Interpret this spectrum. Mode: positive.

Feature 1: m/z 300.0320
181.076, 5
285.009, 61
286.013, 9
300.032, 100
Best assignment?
Reads as siloxane background ion. Observed at 7.1 min.

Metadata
Sample origin: Burkholderia
Acquired on: impact
Preparation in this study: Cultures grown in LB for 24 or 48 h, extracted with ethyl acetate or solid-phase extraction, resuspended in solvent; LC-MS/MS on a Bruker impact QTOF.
Medium: LB
Time: 48 h
Extract: ethyl acetate
Strain: Burkholderia cenocepacia C5424
Data set: Burkholderia trimethoprim LB
Tags: Burkholderia, Trimethoprim
